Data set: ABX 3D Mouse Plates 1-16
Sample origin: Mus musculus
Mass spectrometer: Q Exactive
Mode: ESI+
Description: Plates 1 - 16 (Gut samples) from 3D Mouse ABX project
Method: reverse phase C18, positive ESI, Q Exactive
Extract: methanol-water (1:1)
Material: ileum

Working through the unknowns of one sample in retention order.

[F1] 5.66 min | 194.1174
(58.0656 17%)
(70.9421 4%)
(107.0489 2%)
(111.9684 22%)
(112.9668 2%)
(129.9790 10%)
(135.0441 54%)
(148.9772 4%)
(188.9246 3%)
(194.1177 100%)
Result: Likely formula C11H16NO2 ([M]+, ion C11H16NO2+).
Assigned peaks: 194.1177: C11H16NO2+ precursor; 135.0441: C8H7O2+ loss of C3H9N; 58.0656: C3H8N+ loss of C8H8O2
Candidates for C11H16NO2 [M]+, with the chance of each: (4-carboxyphenyl)methyl-trimethylazanium, C[N+](C)(C)Cc1ccc(C(=O)O)cc1 0.50; not listed 0.50

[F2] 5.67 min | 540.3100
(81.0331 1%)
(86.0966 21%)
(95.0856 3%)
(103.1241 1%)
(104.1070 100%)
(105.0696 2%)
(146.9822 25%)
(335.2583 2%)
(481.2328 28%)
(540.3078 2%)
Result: Low-mass fragments fit 104.1070 C5H14NO+, 86.0966 C5H12N+. Often a marker: 104.1070 (choline), 86.0966 (leucine or isoleucine immonium); isomers are possible. Formula candidates: C35H42NO4+, score 0.27. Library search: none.

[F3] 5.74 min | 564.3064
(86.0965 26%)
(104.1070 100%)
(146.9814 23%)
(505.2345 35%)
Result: Likely the lipid LPC 20:5 (C28H48NO7P, [M+Na]+). Another ion of the same compound would help confirm this.
Assigned peaks: 505.2345: C25H39NaO7P+ loss of C3H9N; 146.9814: C2H5NaO4P+; 104.1070: C5H14NO+; 86.0965: C5H12N+

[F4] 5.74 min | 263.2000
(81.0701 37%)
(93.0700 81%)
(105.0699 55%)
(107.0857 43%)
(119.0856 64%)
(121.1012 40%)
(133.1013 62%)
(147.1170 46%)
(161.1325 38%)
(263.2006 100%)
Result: Tentatively the lipid FA 17:3;O (C17H28O3, [M+H-H2O]+).
Assigned peaks: 263.2006: C17H27O2+ precursor; 161.1325: C12H17+ loss of C5H10O2; 147.1170: C11H15+ loss of C6H12O2; 133.1013: C10H13+ loss of C7H14O2; 121.1012: C9H13+ loss of C8H14O2; 119.0856: C9H11+ loss of C8H16O2; 107.0857: C8H11+ loss of C9H16O2; 105.0699: C8H9+ loss of C9H18O2; 93.0700: C7H9+ loss of C10H18O2; 81.0701: C6H9+ loss of C11H18O2

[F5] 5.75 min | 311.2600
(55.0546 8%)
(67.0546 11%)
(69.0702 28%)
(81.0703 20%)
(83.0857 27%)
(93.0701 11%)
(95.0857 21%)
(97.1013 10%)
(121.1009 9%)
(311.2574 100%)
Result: Ion formula probably C19H35O3+.
Assigned peaks: 311.2574: C19H35O3+ precursor; 121.1009: C9H13+ loss of C10H22O3; 97.1013: C7H13+; 95.0857: C7H11+; 93.0701: C7H9+; 83.0857: C6H11+; 81.0703: C6H9+; 69.0702: C5H9+; 67.0546: C5H7+; 55.0546: C4H7+

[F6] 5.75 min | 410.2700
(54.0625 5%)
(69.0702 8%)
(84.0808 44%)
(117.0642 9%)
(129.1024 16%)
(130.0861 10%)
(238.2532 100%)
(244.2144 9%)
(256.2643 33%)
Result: Low-mass fragments fit 130.0861 C6H12NO2+, 129.1024 C6H13N2O+, 84.0808 C5H10N+, 69.0702 C5H9+. Often a marker: 84.0808 (lysine or pipecolate immonium); isomers are possible. Formula candidates: C26H36NO3+, score 0.22. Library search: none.

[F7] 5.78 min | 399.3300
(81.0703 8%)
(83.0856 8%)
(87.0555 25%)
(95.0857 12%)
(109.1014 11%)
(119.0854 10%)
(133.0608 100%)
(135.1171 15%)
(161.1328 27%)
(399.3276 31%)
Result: Low-mass fragments fit 161.1328 C12H17+, 135.1171 C10H15+, 119.0854 C9H11+, 109.1014 C8H13+, 95.0857 C7H11+, 87.0555 C3H7N2O+, 83.0856 C6H11+, 81.0703 C6H9+. No confident formula. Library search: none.

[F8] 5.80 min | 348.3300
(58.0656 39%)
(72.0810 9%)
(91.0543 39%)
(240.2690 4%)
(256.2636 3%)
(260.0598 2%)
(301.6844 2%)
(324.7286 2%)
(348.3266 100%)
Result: Low-mass fragments fit 91.0543 C7H7+, 72.0810 C4H10N+, 58.0656 C3H8N+. Often a marker: 91.0543 (benzyl or tropylium); isomers are possible. No confident formula. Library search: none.

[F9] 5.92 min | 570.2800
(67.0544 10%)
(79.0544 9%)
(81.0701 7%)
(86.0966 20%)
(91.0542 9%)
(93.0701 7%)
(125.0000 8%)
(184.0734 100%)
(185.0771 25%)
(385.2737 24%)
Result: Tentatively the lipid LPS 22:6 (C28H44NO9P, [M+H]+). A better scan would help confirm this.
Assigned peaks: 385.2737: C25H37O3+ loss of C3H8NO6P; 184.0734: C5H15NO4P+; 125.0000: C2H6O4P+; 93.0701: C7H9+; 91.0542: C7H7+; 86.0966: C5H12N+; 81.0701: C6H9+; 79.0544: C6H7+; 67.0544: C5H7+

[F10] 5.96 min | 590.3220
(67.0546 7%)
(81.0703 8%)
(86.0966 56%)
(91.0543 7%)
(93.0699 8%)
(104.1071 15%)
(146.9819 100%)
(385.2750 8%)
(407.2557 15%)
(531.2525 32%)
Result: Tentatively the lipid LPC 22:6 (C30H50NO7P, [M+Na]+).
Assigned peaks: 385.2750: C25H37O3+; 146.9819: C2H5NaO4P+; 104.1071: C5H14NO+; 93.0699: C7H9+; 91.0543: C7H7+; 86.0966: C5H12N+; 81.0703: C6H9+; 67.0546: C5H7+

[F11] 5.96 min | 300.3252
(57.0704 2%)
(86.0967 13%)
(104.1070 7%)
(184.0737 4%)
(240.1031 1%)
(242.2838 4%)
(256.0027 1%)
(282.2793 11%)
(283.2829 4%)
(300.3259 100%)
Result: Low-mass fragments fit 104.1070 C5H14NO+, 86.0967 C5H12N+, 57.0704 C4H9+. Often a marker: 104.1070 (choline); isomers are possible. No confident formula. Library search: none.

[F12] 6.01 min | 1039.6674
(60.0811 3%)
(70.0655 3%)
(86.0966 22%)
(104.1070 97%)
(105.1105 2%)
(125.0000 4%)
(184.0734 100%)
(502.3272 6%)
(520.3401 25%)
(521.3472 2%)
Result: Ion formula probably C52H101N2O14P2+. Class: Glycerophospholipids.
Assigned peaks: 184.0734: C5H15NO4P+; 104.1070: C5H14NO+; 86.0966: C5H12N+

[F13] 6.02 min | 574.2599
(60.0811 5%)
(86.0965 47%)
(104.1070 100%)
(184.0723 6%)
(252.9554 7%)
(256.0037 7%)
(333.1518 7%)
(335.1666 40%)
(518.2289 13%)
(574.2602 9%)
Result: Low-mass fragments fit 104.1070 C5H14NO+, 86.0965 C5H12N+, 60.0811 C3H10N+. Often a marker: 104.1070 (choline); isomers are possible. No confident formula. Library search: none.

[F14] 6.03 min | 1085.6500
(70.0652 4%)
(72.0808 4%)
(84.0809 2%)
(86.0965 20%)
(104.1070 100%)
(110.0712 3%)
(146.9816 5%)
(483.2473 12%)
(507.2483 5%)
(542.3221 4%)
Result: Ion formula probably C54H100N2NaO14P2+.
Assigned peaks: 146.9816: C2H5NaO4P+; 104.1070: C5H14NO+; 86.0965: C5H12N+; 72.0808: C4H10N+

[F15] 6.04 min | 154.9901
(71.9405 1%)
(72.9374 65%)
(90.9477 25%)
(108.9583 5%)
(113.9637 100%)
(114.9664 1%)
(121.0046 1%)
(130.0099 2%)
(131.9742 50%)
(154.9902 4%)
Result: Likely inorganic or metal-containing ion.
